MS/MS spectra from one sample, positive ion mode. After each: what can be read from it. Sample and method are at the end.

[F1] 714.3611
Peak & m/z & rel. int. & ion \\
1 & 355.142 & 1 &  \\
2 & 396.134 & 1 &  \\
3 & 397.142 & 1 &  \\
4 & 414.144 & 1 &  \\
5 & 454.151 & 2 &  \\
6 & 479.207 & 1 &  \\
7 & 496.234 & 4 &  \\
8 & 497.242 & 1 &  \\
9 & 514.244 & 4 &  \\
10 & 537.224 & 1 &  \\
11 & 550.245 & 1 &  \\
12 & 554.251 & 1 & C25H37N7NaO4S+ \\
13 & 578.240 & 3 & C25H36N7O7S+ \\
14 & 596.250 & 5 & C28H39N5NaO6S+ \\
15 & 597.254 & 1 &  \\
16 & 614.260 & 1 & C28H41N5NaO7S+ \\
17 & 678.340 & 1 &  \\
18 & 679.324 & 1 &  \\
19 & 696.351 & 21 & C33H51N7NaO6S+ (H2O lost) \\
20 & 697.350 & 6 &  \\
21 & 698.340 & 1 &  \\
22 & 714.362 & 100 & C33H53N7NaO7S+ (precursor) \\
Annotation: Tentative composition C33H53N7NaO7S+. Estimated probability 0.51. Elutes at 2.6 min.

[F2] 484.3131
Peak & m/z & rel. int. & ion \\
1 & 100.039 & 5 & C4H6NO2+ \\
2 & 102.091 & 3 &  \\
3 & 110.071 & 2 &  \\
4 & 116.071 & 3 &  \\
5 & 120.081 & 7 & C8H10N+ \\
6 & 129.102 & 5 & C6H13N2O+ \\
7 & 130.050 & 2 &  \\
8 & 136.076 & 3 &  \\
9 & 138.091 & 3 &  \\
10 & 147.076 & 3 &  \\
11 & 154.086 & 4 &  \\
12 & 155.082 & 4 &  \\
13 & 165.102 & 5 & C9H13N2O+ \\
14 & 166.086 & 100 & C9H12NO2+ \\
15 & 167.090 & 5 &  \\
16 & 169.134 & 5 & C9H17N2O+ \\
17 & 183.113 & 10 & C9H15N2O2+ \\
18 & 183.149 & 6 & C10H19N2O+ \\
19 & 185.128 & 2 &  \\
20 & 187.108 & 10 & C8H15N2O3+ \\
21 & 197.128 & 5 & C10H17N2O2+ \\
22 & 201.123 & 81 &  \\
23 & 211.144 & 4 & C11H19N2O2+ \\
24 & 215.139 & 7 & C10H19N2O3+ \\
25 & 229.154 & 21 & C11H21N2O3+ \\
26 & 231.097 & 2 &  \\
27 & 254.150 & 4 & C12H20N3O3+ \\
28 & 282.181 & 3 &  \\
29 & 283.129 & 9 & C13H19N2O5+ \\
30 & 283.143 & 2 &  \\
31 & 325.222 & 2 &  \\
32 & 353.219 & 2 &  \\
33 & 366.203 & 2 &  \\
34 & 401.240 & 37 & C18H33N4O6+ (C5H9N lost) \\
35 & 402.241 & 4 &  \\
36 & 484.313 & 21 & C23H42N5O6+ (precursor) \\
Annotation: Likely formula C23H41N5O6 ([M+H]+, ion C23H42N5O6+). Estimated probability 0.77. Elutes at 2.7 min.

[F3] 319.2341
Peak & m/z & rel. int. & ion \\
1 & 100.039 & 9 & C4H6NO2+ \\
2 & 102.091 & 12 & C5H12NO+ \\
3 & 119.118 & 13 & C5H15N2O+ \\
4 & 120.081 & 2 &  \\
5 & 122.027 & 10 &  \\
6 & 137.107 & 2 &  \\
7 & 138.091 & 3 &  \\
8 & 139.075 & 7 & C8H11O2+ \\
9 & 154.086 & 8 & C8H12NO2+ \\
10 & 164.038 & 7 &  \\
11 & 165.102 & 8 & C9H13N2O+ \\
12 & 166.086 & 2 &  \\
13 & 168.102 & 3 &  \\
14 & 183.112 & 2 &  \\
15 & 201.123 & 100 &  \\
16 & 202.127 & 6 &  \\
17 & 211.080 & 3 &  \\
18 & 212.088 & 2 &  \\
19 & 274.071 & 2 &  \\
20 & 284.123 & 3 &  \\
21 & 293.128 & 3 &  \\
22 & 301.155 & 4 &  \\
23 & 319.234 & 41 & C14H31N4O4+ (precursor) \\
Annotation: Likely formula C14H30N4O4 ([M+H]+, ion C14H31N4O4+). Estimated probability 0.89. Elutes at 2.8 min.
Candidates for C14H30N4O4 [M+H]+, with the chance of each: NCCCCCN(O)C(=O)CCC(=O)NCCCCCNO (in silico), p=0.15; NCCCCCN(O)C(=O)CCC(=O)N(O)CCCCCN (in silico), p=0.06; other, p=0.79

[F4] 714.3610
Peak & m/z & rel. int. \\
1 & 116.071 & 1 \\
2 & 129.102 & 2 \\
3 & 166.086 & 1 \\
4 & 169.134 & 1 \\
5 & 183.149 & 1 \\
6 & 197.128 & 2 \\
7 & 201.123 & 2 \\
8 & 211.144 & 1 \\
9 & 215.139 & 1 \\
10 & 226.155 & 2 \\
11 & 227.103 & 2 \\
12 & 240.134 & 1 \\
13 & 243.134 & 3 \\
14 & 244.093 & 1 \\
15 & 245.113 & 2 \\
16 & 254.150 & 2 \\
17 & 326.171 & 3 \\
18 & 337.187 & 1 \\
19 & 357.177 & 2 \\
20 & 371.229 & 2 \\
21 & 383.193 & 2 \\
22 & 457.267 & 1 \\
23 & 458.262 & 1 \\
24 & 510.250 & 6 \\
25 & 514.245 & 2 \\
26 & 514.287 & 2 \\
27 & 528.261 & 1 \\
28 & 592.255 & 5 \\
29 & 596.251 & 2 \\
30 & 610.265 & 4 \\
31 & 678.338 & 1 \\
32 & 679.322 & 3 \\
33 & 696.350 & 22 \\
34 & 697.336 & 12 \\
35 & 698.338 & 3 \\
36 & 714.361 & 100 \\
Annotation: Losses from the precursor: NH3 to 697.336, H2O to 696.350. Small ions: 169.134 C9H17N2O+, 129.102 C6H13N2O+, 116.071 C5H10NO2+. Ranked ion formulas (unconfirmed): C38H48N7O7+ (95% of fragment height); C37H52N3O11+ (94% of fragment height). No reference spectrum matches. Elutes at 2.8 min.

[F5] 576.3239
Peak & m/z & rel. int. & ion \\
1 & 100.039 & 3 &  \\
2 & 102.091 & 6 & C5H12NO+ \\
3 & 144.102 & 8 & C7H14NO2+ \\
4 & 145.105 & 3 &  \\
5 & 154.086 & 4 &  \\
6 & 165.102 & 6 & C9H13N2O+ \\
7 & 166.106 & 3 &  \\
8 & 183.113 & 4 &  \\
9 & 201.123 & 100 &  \\
10 & 202.127 & 54 &  \\
11 & 203.128 & 8 &  \\
12 & 243.134 & 98 & C11H19N2O4+ \\
13 & 244.137 & 72 &  \\
14 & 245.139 & 16 &  \\
15 & 283.129 & 2 &  \\
16 & 284.132 & 3 &  \\
17 & 301.139 & 2 &  \\
18 & 302.143 & 3 &  \\
19 & 334.197 & 17 & C14H28N3O6+ \\
20 & 335.200 & 22 &  \\
21 & 336.202 & 6 &  \\
22 & 362.248 & 3 &  \\
23 & 401.239 & 3 &  \\
24 & 402.243 & 6 &  \\
25 & 444.253 & 4 & C17H38N3O10+ \\
Annotation: [M+H]+ of C25H45N5O10; best candidate, uncertain: MFO-1, CC(=O)N(O)CCCCCNC(=O)CCC(=O)N(O)CCCCCNC(=O)CCC(=O)N(O)CCCCC(=O)O. Likely class: Fatty Acyls. Estimated probability 0.59. Elutes at 2.9 min.
Candidates for C25H45N5O10 [M+H]+, with the chance of each: MFO-1, CC(=O)N(O)CCCCCNC(=O)CCC(=O)N(O)CCCCCNC(=O)CCC(=O)N(O)CCCCC(=O)O, p=0.59; other, p=0.41

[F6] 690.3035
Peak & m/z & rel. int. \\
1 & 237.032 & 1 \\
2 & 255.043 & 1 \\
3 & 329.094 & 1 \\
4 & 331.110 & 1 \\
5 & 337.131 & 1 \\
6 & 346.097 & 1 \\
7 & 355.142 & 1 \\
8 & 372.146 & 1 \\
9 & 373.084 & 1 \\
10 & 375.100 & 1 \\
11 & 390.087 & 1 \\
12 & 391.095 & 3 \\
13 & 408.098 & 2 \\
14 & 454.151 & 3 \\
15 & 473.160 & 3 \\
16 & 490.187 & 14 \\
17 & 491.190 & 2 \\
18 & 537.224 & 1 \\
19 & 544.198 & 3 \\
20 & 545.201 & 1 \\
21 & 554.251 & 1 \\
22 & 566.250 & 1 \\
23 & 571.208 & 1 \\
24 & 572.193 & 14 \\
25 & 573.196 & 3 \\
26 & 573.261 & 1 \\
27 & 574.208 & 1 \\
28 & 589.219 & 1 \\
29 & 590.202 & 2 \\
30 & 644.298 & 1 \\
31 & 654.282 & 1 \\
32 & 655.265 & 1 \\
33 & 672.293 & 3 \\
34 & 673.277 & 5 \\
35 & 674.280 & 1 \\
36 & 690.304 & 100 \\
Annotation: Losses from the precursor: NH3 to 673.277, H2O to 672.293. No confident formula. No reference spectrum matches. Elutes at 2.9 min.

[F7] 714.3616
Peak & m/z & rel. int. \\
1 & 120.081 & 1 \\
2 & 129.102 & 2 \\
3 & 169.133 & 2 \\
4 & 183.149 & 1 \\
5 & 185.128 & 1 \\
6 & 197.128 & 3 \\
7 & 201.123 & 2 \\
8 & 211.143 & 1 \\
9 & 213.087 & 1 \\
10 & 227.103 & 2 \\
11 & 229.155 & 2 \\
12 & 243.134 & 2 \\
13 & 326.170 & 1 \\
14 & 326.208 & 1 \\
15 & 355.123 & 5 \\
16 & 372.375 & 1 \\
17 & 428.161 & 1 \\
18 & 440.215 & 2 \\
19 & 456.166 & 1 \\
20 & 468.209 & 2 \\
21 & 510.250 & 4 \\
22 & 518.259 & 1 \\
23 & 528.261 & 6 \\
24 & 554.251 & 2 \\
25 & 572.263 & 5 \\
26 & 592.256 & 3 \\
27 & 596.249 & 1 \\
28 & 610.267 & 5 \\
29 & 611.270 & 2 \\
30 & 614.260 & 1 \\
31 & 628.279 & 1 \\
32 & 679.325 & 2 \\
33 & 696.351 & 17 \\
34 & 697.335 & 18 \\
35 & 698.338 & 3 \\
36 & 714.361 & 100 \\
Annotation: Losses from the precursor: NH3 to 697.335, H2O to 696.351, H2O + NH3 to 679.325. Small ions: 169.133 C9H17N2O+, 120.081 C8H10N+. Ranked ion formulas (unconfirmed): C37H52N3O11+ (95% of fragment height); C38H48N7O7+ (92% of fragment height). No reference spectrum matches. Elutes at 2.9 min.

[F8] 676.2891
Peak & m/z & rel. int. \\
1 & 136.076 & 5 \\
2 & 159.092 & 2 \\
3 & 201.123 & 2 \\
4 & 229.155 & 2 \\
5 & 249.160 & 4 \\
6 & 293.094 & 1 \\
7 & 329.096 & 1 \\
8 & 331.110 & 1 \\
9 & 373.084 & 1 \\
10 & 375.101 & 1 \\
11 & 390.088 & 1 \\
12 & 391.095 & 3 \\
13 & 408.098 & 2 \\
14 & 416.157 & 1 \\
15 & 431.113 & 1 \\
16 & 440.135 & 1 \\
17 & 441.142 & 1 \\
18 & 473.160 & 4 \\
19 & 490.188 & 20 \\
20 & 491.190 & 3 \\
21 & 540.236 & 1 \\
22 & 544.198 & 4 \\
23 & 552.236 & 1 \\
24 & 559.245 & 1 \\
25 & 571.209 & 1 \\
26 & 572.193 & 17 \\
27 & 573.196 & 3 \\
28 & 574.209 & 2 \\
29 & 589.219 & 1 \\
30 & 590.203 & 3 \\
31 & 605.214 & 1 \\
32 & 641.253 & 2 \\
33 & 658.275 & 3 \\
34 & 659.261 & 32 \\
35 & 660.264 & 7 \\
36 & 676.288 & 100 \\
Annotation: Losses from the precursor: NH3 to 659.261. Ranked ion formulas (unconfirmed): C34H39FN7O7+ (94% of fragment height). The first would be C34H38FN7O7 as [M+H]+. Under C34H39FN7O7+: fragments: 659.261 C34H36FN6O7+, 658.275 C34H37FN7O6+, 641.253 C34H34FN6O6+, 590.203 C30H29FN5O7+, 574.209 C30H29FN5O6+, 572.193 C30H27FN5O6+, 390.088 C21H13FN3O4+, 229.155 C11H21N2O3+, 159.092 C10H11N2+, 136.076 C8H10NO+. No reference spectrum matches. Elutes at 2.9 min.

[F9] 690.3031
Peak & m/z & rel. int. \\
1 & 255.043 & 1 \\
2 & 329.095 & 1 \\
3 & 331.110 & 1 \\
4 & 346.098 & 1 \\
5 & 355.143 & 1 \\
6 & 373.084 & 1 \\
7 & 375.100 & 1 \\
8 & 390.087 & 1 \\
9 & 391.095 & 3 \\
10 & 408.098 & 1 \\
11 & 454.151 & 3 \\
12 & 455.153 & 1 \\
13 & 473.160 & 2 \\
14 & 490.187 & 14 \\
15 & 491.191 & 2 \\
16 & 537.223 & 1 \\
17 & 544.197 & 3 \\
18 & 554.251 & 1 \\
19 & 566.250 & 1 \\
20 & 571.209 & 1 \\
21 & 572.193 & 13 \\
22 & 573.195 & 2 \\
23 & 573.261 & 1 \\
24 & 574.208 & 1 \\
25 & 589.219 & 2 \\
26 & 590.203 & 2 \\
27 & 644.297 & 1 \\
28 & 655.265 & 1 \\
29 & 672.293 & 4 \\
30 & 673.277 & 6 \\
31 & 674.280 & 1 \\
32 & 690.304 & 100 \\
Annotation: Losses from the precursor: NH3 to 673.277, H2O to 672.293. No confident formula. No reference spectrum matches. Elutes at 3.0 min.

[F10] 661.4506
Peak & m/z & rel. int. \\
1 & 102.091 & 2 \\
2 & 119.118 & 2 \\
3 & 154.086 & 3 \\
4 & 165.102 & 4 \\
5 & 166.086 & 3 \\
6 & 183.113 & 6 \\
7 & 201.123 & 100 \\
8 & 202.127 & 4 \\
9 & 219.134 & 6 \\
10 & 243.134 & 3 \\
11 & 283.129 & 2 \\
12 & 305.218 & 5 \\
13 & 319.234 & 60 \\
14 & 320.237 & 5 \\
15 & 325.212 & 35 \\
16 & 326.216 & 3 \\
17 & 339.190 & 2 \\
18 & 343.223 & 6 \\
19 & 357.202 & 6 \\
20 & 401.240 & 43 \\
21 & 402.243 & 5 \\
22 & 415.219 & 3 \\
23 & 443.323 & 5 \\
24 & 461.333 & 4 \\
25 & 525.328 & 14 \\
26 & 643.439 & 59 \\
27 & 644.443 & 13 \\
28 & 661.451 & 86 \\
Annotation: Losses from the precursor: H2O to 643.439. No confident formula. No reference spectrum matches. Elutes at 3.0 min.

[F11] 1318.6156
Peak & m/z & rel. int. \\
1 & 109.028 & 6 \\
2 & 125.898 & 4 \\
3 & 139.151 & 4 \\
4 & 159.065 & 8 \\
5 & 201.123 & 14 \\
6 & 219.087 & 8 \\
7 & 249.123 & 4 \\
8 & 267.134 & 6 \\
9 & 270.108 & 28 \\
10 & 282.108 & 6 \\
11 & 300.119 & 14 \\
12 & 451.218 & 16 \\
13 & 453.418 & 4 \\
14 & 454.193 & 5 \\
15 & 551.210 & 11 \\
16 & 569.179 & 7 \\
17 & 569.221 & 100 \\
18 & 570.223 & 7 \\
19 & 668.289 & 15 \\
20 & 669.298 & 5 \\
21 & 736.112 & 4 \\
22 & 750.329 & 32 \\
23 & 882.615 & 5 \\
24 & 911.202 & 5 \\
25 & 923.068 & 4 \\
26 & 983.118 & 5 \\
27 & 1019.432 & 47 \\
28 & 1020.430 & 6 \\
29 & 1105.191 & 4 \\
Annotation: Small ions: 159.065 C7H11O4+, 109.028 C6H5O2+. No confident formula. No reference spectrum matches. Elutes at 3.0 min.

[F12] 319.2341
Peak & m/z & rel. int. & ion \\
1 & 100.039 & 7 & C4H6NO2+ \\
2 & 102.091 & 14 & C5H12NO+ \\
3 & 119.118 & 11 & C5H15N2O+ \\
4 & 138.091 & 3 &  \\
5 & 154.086 & 9 & C8H12NO2+ \\
6 & 160.043 & 5 &  \\
7 & 165.102 & 9 & C9H13N2O+ \\
8 & 168.102 & 2 &  \\
9 & 184.076 & 2 &  \\
10 & 201.123 & 100 &  \\
11 & 202.127 & 5 &  \\
12 & 220.097 & 2 &  \\
13 & 220.133 & 2 &  \\
14 & 230.081 & 5 &  \\
15 & 239.070 & 4 &  \\
16 & 257.081 & 6 &  \\
17 & 280.096 & 3 &  \\
18 & 301.118 & 3 &  \\
19 & 319.234 & 41 & C14H31N4O4+ (precursor) \\
Annotation: Likely formula C14H30N4O4 ([M+H]+, ion C14H31N4O4+). Estimated probability 0.90. Elutes at 3.0 min.
Candidates for C14H30N4O4 [M+H]+, with the chance of each: NCCCCCN(O)C(=O)CCC(=O)NCCCCCNO (in silico), p=0.15; NCCCCCN(O)C(=O)CCC(=O)N(O)CCCCCN (in silico), p=0.06; other, p=0.79

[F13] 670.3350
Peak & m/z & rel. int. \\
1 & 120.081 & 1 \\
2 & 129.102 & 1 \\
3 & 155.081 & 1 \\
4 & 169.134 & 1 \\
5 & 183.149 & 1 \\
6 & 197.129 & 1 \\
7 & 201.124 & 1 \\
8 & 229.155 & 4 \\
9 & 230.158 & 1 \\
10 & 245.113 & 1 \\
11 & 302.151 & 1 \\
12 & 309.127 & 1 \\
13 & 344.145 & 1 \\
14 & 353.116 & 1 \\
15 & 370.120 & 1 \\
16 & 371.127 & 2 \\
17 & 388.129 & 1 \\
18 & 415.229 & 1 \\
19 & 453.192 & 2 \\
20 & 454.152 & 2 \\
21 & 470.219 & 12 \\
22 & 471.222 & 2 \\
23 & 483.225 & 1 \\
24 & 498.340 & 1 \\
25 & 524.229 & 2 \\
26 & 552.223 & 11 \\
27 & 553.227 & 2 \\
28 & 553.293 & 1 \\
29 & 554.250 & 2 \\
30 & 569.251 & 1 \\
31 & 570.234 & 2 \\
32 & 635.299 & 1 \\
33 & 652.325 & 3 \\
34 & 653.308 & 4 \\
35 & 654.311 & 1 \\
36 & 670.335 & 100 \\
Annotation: Losses from the precursor: NH3 to 653.308, H2O to 652.325. Ranked ion formulas (unconfirmed): C33H45FN7O7+ (100% of fragment height); C36H44N7O6+ (92% of fragment height). The first would be C33H44FN7O7 as [M+H]+. Under C33H45FN7O7+: fragments: 653.308 C33H42FN6O7+, 652.325 C33H43FN7O6+, 635.299 C33H40FN6O6+, 570.234 C28H33FN5O7+, 569.251 C28H34FN6O6+, 552.223 C28H31FN5O6+, 454.152 C22H21FN5O5+, 370.120 C19H17FN3O4+, 245.113 C10H17N2O5+, 229.155 C11H21N2O3+, 197.129 C10H17N2O2+, 183.149 C10H19N2O+, 169.134 C9H17N2O+, 155.081 C7H11N2O2+, 129.102 C6H13N2O+, 120.081 C8H10N+. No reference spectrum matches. Elutes at 3.0 min.

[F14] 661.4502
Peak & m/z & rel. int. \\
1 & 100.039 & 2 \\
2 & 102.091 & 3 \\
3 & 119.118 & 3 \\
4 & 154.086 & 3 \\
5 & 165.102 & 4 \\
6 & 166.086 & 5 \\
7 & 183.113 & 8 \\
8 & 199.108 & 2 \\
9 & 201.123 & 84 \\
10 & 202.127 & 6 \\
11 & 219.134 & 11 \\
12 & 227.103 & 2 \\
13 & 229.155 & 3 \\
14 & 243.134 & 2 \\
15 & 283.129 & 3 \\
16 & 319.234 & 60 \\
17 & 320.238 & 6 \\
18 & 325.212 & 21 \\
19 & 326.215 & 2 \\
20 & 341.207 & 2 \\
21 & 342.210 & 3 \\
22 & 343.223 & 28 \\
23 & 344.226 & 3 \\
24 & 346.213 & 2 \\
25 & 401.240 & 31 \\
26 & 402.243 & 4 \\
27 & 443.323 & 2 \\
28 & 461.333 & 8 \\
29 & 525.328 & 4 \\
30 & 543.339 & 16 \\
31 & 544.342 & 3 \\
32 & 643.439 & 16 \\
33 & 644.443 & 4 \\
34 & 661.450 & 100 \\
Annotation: Losses from the precursor: H2O to 643.439. No confident formula. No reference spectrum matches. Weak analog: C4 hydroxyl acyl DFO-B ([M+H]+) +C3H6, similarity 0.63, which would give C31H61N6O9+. Elutes at 3.1 min.

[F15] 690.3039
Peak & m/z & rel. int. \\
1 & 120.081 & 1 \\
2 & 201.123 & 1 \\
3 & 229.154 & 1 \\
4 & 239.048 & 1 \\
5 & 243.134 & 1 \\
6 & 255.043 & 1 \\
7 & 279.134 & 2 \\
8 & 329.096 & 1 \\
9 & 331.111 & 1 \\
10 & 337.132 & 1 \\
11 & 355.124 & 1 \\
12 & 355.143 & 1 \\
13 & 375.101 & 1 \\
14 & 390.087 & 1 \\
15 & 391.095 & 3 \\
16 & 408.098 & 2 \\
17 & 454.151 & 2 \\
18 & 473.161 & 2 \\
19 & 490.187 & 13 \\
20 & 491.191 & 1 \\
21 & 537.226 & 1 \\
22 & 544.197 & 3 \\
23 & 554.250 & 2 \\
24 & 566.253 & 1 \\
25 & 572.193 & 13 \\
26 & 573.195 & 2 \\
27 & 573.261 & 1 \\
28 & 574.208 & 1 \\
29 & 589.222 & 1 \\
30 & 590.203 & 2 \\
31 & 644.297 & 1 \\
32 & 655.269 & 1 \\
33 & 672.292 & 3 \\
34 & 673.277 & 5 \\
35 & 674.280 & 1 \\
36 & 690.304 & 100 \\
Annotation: Losses from the precursor: NH3 to 673.277, H2O to 672.292. No confident formula. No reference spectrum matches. Elutes at 3.1 min.

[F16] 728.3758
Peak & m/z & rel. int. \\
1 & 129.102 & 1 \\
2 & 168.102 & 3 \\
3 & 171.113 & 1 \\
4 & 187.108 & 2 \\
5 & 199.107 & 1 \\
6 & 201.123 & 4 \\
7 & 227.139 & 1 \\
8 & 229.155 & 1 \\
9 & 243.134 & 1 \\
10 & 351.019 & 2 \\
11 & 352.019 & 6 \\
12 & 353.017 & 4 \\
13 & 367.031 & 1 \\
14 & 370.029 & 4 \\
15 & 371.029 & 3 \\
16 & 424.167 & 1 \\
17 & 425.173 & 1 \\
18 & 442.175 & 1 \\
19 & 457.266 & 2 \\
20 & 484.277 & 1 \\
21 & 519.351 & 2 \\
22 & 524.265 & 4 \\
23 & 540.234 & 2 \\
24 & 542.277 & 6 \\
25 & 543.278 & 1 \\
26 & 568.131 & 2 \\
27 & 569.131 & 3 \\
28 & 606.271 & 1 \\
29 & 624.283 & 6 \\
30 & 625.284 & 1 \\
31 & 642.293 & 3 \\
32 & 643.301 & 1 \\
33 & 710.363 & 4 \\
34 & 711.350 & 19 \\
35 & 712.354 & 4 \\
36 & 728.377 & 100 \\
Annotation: Losses from the precursor: NH3 to 711.350. Small ions: 171.113 C8H15N2O2+, 129.102 C6H13N2O+. Ranked ion formulas (unconfirmed): C38H54N3O11+ (89% of fragment height); C39H58N3O6S2+ (92% of fragment height). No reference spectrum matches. Elutes at 3.2 min.

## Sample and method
Species: Streptomyces sp.
MS platform: Q Exactive
Medium: ISP-2 agar
Material: culture extract
Extract: methanol
Time: 14 days
Method: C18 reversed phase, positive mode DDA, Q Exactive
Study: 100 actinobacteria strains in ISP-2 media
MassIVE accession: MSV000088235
